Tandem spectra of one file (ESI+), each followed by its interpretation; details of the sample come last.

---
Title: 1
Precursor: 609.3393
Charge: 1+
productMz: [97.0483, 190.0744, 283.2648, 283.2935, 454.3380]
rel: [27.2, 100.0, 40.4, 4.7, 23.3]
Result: Tentative composition C32H45N6O6+. A better scan would help confirm this. Retention time: 12.4 min.
Assigned peaks: 190.0744 = C10H10N2O2+•

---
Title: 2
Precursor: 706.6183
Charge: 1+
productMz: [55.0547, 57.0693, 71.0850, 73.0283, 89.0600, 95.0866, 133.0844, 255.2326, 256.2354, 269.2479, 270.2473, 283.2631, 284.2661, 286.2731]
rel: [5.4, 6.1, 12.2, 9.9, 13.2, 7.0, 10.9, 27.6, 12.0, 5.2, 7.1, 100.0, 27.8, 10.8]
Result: [M+NH4]+ of C40H80O8; a weak lead is CCCCCCCCCCCCCCCC(=O)OCCOCCOCCOCCOCCOCCOCCCCCCCCCCCC or something close to it. Retention time: 12.3 min.
Assigned peaks: 286.2731 = C17H36NO2+ | 283.2631 = C18H35O2+ | 269.2479 = C17H33O2+ | 255.2326 = C16H31O2+ | 73.0283 = C3H5O2+ | 71.0850 = C5H11+ | 57.0693 = C4H9+ | 55.0547 = C4H7+
Structure candidates for C40H80O8 [M+NH4]+, most likely first: CCCCCCCCCCCCCCCC(=O)OCCOCCOCCOCCOCCOCCOCCCCCCCCCCCC (0.63) | none of these (0.37)

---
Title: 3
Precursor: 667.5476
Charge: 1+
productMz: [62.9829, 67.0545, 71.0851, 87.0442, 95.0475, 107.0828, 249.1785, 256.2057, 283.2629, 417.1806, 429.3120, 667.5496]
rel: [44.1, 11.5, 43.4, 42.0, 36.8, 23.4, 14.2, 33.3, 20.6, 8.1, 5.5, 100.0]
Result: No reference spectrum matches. Formula: undetermined. Fragments with one fitting formula: 87.0442 C4H7O2+, 71.0851 C5H11+, 67.0545 C5H7+. Retention time: 12.5 min.

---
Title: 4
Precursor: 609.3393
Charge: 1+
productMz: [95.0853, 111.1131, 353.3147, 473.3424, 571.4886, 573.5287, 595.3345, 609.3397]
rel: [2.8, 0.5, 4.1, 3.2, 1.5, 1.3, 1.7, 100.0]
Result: Tentative composition C32H45N6O6+. A better scan would help confirm this. Retention time: 12.3 min.

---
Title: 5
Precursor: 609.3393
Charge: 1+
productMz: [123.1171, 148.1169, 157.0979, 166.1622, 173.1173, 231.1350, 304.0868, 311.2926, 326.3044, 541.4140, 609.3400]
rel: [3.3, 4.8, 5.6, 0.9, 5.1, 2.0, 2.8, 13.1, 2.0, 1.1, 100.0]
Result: Tentative composition C32H45N6O6+. A better scan would help confirm this. Retention time: 12.4 min.
Assigned peaks: 609.3400 = precursor | 173.1173 = C9H17O3+ | 157.0979 = C7H13N2O2+ | 123.1171 = C9H15+

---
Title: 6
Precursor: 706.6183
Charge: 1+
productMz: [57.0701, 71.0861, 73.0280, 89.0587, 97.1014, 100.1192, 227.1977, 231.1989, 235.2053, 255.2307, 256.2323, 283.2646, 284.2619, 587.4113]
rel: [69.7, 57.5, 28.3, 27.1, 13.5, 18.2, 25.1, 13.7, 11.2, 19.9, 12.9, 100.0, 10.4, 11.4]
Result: [M+NH4]+ of C40H80O8; a weak lead is CCCCCCCCCCCCCCCC(=O)OCCOCCOCCOCCOCCOCCOCCCCCCCCCCCC or something close to it. Retention time: 12.4 min.
Assigned peaks: 283.2646 = C18H35O2+ | 255.2307 = C16H31O2+ | 235.2053 = C16H27O+ | 231.1989 = C16H25N+• | 97.1014 = C7H13+ | 73.0280 = C3H5O2+ | 71.0861 = C5H11+ | 57.0701 = C4H9+
Structure candidates for C40H80O8 [M+NH4]+, most likely first: CCCCCCCCCCCCCCCC(=O)OCCOCCOCCOCCOCCOCCOCCCCCCCCCCCC (0.58) | none of these (0.42)

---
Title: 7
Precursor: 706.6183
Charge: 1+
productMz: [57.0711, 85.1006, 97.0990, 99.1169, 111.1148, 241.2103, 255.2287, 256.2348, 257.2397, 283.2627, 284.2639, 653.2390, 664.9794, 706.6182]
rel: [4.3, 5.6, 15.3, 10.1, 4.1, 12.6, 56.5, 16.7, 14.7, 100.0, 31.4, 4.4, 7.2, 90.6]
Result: Tentative composition C40H84NO8+. A better scan would help confirm this. Retention time: 12.4 min.

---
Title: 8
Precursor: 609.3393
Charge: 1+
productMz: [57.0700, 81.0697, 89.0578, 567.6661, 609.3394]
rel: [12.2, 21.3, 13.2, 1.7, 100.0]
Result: [M+Na]+ of C34H50O8; best candidate, uncertain: Cc1cc(CCC(=O)OCCOCCOCCOC(=O)CCc2cc(C)c(O)c(C(C)(C)C)c2)cc(C(C)(C)C)c1O. Class: Benzene and substituted derivatives. Another ion of the same compound would help confirm this. Retention time: 12.3 min.
Assigned peaks: 609.3394 = precursor | 81.0697 = C6H9+ | 57.0700 = C4H9+

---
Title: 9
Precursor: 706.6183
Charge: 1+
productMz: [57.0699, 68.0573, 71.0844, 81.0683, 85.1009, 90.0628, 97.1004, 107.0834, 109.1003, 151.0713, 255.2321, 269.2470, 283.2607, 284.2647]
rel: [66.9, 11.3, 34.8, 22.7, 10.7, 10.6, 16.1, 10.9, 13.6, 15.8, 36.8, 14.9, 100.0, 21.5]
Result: Tentative composition C40H84NO8+. A better scan would help confirm this. Retention time: 12.4 min.

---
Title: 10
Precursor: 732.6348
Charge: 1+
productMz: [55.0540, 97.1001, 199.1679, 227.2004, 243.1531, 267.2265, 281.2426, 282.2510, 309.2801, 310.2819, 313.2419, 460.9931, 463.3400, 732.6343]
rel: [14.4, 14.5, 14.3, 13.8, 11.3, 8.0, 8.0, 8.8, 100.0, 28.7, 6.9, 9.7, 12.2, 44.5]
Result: Tentative composition C42H86NO8+. A better scan would help confirm this. Retention time: 12.5 min.
Assigned peaks: 732.6343 = precursor | 309.2801 = C20H37O2+ | 227.2004 = C14H27O2+ | 55.0540 = C4H7+

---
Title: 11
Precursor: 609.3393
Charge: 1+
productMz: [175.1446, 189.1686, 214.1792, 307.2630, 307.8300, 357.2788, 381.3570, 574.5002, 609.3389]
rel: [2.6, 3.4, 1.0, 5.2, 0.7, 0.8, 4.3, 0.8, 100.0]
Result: Composition C34H50NaO8+; not identified further. Another ion of the same compound would help confirm this. Retention time: 12.5 min.

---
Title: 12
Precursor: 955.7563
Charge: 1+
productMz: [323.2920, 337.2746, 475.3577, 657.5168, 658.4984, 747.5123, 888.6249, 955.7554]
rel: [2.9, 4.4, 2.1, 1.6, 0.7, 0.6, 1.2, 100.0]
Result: Tentative composition C57H104NaO9+. Retention time: 12.5 min.
Assigned peaks: 955.7554 = precursor | 475.3577 = C33H47O2+ | 337.2746 = C21H37O3+ | 323.2920 = C19H40NaO2+

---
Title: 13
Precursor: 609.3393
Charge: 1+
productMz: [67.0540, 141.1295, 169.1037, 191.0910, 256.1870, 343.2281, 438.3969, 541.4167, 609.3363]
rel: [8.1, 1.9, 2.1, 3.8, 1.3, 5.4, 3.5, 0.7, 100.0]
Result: Tentative composition C32H45N6O6+. A better scan would help confirm this. Retention time: 12.3 min.
Assigned peaks: 609.3363 = precursor | 191.0910 = C8H15O5+ | 67.0540 = C5H7+

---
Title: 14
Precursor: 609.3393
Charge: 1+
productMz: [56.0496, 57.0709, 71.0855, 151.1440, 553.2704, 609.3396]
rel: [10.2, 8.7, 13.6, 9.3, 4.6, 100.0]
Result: Tentative composition C32H45N6O6+. A better scan would help confirm this. Retention time: 12.4 min.
Assigned peaks: 609.3396 = precursor | 71.0855 = C5H11+ | 56.0496 = C3H6N+

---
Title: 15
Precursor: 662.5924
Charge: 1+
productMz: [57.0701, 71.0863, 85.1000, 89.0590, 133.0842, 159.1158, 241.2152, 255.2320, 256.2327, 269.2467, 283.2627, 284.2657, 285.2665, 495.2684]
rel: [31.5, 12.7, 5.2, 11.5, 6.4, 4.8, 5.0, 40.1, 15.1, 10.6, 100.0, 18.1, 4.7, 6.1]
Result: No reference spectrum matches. Candidate ion formulas, none certain: C38H80NO7+ 0.68. If C38H80NO7+: fragments: 283.2627 C18H35O2+, 269.2467 C17H33O2+, 255.2320 C16H31O2+, 241.2152 C15H29O2+, 159.1158 C12H15+, 71.0863 C5H11+, 57.0701 C4H9+. Retention time: 12.5 min.

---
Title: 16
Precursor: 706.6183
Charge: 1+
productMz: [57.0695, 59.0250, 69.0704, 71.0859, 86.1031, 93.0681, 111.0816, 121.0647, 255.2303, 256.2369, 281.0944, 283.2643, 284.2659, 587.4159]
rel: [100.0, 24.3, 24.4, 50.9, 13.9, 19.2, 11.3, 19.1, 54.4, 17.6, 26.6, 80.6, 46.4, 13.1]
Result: [M+NH4]+ of C40H80O8; a weak lead is CCCCCCCCCCCCCCCC(=O)OCCOCCOCCOCCOCCOCCOCCCCCCCCCCCC or something close to it. A better scan would help confirm this. Retention time: 12.4 min.
Assigned peaks: 283.2643 = C18H35O2+ | 255.2303 = C16H31O2+ | 121.0647 = C8H9O+ | 71.0859 = C5H11+ | 69.0704 = C5H9+ | 57.0695 = C4H9+
Structure candidates for C40H80O8 [M+NH4]+, most likely first: CCCCCCCCCCCCCCCC(=O)OCCOCCOCCOCCOCCOCCOCCCCCCCCCCCC (0.60) | none of these (0.40)

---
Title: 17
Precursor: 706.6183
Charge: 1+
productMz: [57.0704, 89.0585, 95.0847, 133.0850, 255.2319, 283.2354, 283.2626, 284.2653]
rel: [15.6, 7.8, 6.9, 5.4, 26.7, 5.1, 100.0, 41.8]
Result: [M+NH4]+ of C40H80O8; a weak lead is CCCCCCCCCCCCCCCC(=O)OCCOCCOCCOCCOCCOCCOCCCCCCCCCCCC or something close to it. Retention time: 12.4 min.
Assigned peaks: 283.2626 = C18H35O2+ | 255.2319 = C16H31O2+ | 95.0847 = C7H11+ | 57.0704 = C4H9+
Structure candidates for C40H80O8 [M+NH4]+, most likely first: CCCCCCCCCCCCCCCC(=O)OCCOCCOCCOCCOCCOCCOCCCCCCCCCCCC (0.64) | none of these (0.36)

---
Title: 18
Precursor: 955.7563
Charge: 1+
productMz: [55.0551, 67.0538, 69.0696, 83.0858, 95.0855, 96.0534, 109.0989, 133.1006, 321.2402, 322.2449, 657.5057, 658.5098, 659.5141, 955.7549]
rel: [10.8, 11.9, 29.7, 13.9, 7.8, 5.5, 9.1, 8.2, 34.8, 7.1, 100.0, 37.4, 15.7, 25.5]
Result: Tentative composition C57H104NaO9+. Retention time: 12.5 min.
Assigned peaks: 955.7549 = precursor | 321.2402 = C18H34NaO3+ | 133.1006 = C10H13+ | 95.0855 = C7H11+ | 83.0858 = C6H11+ | 69.0696 = C5H9+ | 67.0538 = C5H7+ | 55.0551 = C4H7+

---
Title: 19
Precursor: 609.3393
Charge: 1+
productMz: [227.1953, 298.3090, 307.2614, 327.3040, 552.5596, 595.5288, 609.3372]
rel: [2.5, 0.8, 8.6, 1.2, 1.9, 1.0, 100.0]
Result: Tentative composition C32H45N6O6+. A better scan would help confirm this. Retention time: 12.5 min.
Assigned peaks: 609.3372 = precursor | 327.3040 = C24H39+

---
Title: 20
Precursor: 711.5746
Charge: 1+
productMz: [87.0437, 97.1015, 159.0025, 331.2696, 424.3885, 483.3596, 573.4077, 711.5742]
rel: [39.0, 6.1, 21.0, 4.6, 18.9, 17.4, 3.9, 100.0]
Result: [M+Na]+ of C40H80O8; a weak lead is CCCCCCCCCCCCCCCC(=O)OCCOCCOCCOCCOCCOCCOCCCCCCCCCCCC or something close to it. Another ion of the same compound would help confirm this. Retention time: 12.3 min.
Assigned peaks: 711.5742 = precursor | 97.1015 = C7H13+ | 87.0437 = C4H7O2+

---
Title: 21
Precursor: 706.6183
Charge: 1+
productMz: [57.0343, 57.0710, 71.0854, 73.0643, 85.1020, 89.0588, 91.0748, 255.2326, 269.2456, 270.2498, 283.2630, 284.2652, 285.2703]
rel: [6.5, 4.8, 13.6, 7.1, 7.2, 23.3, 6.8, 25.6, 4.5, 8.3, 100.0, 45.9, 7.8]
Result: [M+NH4]+ of C40H80O8; a weak lead is CCCCCCCCCCCCCCCC(=O)OCCOCCOCCOCCOCCOCCOCCCCCCCCCCCC or something close to it. Retention time: 12.4 min.
Assigned peaks: 283.2630 = C18H35O2+ | 255.2326 = C16H31O2+ | 91.0748 = C4H11O2+ | 85.1020 = C6H13+ | 73.0643 = C4H9O+ | 71.0854 = C5H11+ | 57.0343 = C3H5O+
Structure candidates for C40H80O8 [M+NH4]+, most likely first: CCCCCCCCCCCCCCCC(=O)OCCOCCOCCOCCOCCOCCOCCCCCCCCCCCC (0.64) | none of these (0.36)

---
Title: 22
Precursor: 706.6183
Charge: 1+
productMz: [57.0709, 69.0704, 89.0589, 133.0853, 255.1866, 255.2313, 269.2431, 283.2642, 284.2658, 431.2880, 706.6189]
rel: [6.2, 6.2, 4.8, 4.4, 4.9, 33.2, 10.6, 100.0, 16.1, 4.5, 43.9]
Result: [M+NH4]+ of C40H80O8; a weak lead is CCCCCCCCCCCCCCCC(=O)OCCOCCOCCOCCOCCOCCOCCCCCCCCCCCC or something close to it. A better scan would help confirm this. Retention time: 12.4 min.
Assigned peaks: 706.6189 = precursor | 283.2642 = C18H35O2+ | 255.2313 = C16H31O2+ | 69.0704 = C5H9+
Structure candidates for C40H80O8 [M+NH4]+, most likely first: CCCCCCCCCCCCCCCC(=O)OCCOCCOCCOCCOCCOCCOCCCCCCCCCCCC (0.60) | none of these (0.40)

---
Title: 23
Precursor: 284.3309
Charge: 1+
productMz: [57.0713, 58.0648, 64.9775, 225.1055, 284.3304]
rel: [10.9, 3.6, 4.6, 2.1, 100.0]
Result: Tentative composition C19H42N+. Retention time: 12.4 min.

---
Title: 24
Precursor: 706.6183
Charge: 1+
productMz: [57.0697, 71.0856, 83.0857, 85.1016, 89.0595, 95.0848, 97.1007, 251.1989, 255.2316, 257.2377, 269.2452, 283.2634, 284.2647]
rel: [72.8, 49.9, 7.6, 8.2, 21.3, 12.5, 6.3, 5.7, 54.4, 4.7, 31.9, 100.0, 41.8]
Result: [M+NH4]+ of C40H80O8; a weak lead is CCCCCCCCCCCCCCCC(=O)OCCOCCOCCOCCOCCOCCOCCCCCCCCCCCC or something close to it. Retention time: 12.4 min.
Assigned peaks: 283.2634 = C18H35O2+ | 255.2316 = C16H31O2+ | 97.1007 = C7H13+ | 95.0848 = C7H11+ | 85.1016 = C6H13+ | 83.0857 = C6H11+ | 71.0856 = C5H11+ | 57.0697 = C4H9+
Structure candidates for C40H80O8 [M+NH4]+, most likely first: CCCCCCCCCCCCCCCC(=O)OCCOCCOCCOCCOCCOCCOCCCCCCCCCCCC (0.63) | none of these (0.37)

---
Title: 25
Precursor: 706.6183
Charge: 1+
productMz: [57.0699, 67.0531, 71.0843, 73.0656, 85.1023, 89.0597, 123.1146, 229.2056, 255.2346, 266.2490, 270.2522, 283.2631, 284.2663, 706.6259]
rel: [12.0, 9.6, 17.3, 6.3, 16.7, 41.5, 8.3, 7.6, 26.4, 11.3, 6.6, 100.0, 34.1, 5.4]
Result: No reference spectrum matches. Formula: undetermined. Fragments with one fitting formula: 89.0597 C4H9O2+, 73.0656 C4H9O+, 57.0699 C4H9+. Retention time: 12.4 min.

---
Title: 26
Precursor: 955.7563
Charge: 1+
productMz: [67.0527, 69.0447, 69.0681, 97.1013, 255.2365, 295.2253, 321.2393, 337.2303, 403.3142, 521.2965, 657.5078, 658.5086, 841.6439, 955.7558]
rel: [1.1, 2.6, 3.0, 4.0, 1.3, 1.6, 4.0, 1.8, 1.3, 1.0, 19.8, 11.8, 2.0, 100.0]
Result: Tentative composition C57H104NaO9+. Retention time: 12.5 min.
Assigned peaks: 955.7558 = precursor | 321.2393 = C18H34NaO3+ | 97.1013 = C7H13+

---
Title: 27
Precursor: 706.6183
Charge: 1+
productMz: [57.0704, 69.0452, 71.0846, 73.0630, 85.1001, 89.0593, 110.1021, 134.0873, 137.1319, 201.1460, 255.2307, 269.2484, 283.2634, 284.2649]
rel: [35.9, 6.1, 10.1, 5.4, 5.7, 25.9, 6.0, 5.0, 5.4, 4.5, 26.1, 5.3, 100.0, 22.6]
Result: [M+NH4]+ of C40H80O8; a weak lead is CCCCCCCCCCCCCCCC(=O)OCCOCCOCCOCCOCCOCCOCCCCCCCCCCCC or something close to it. Retention time: 12.4 min.
Assigned peaks: 283.2634 = C18H35O2+ | 269.2484 = C17H33O2+ | 255.2307 = C16H31O2+ | 137.1319 = C10H17+ | 71.0846 = C5H11+ | 57.0704 = C4H9+
Structure candidates for C40H80O8 [M+NH4]+, most likely first: CCCCCCCCCCCCCCCC(=O)OCCOCCOCCOCCOCCOCCOCCCCCCCCCCCC (0.64) | none of these (0.36)

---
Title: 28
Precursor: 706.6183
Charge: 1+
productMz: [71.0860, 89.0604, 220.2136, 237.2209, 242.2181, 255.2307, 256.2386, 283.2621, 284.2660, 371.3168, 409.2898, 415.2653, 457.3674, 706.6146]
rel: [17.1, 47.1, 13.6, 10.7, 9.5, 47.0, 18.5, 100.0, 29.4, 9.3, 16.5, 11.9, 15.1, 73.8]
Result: [M+NH4]+ of C40H80O8; a weak lead is CCCCCCCCCCCCCCCC(=O)OCCOCCOCCOCCOCCOCCOCCCCCCCCCCCC or something close to it. Retention time: 12.4 min.
Assigned peaks: 706.6146 = precursor | 371.3168 = C22H43O4+ | 283.2621 = C18H35O2+ | 255.2307 = C16H31O2+ | 237.2209 = C16H29O+ | 71.0860 = C5H11+
Structure candidates for C40H80O8 [M+NH4]+, most likely first: CCCCCCCCCCCCCCCC(=O)OCCOCCOCCOCCOCCOCCOCCCCCCCCCCCC (0.62) | none of these (0.38)

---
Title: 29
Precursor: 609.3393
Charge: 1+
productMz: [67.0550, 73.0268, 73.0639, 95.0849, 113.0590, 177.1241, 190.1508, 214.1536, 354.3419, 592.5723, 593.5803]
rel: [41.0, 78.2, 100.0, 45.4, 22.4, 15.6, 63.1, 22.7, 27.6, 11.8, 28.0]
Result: Composition C34H50NaO8+; not identified further. Another ion of the same compound would help confirm this. Retention time: 12.5 min.

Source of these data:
Acquired on: 6545 Q-TOF LC/MS
Method: Agilent 6545 Q-TOF LC/MS
Run type: blank
Title: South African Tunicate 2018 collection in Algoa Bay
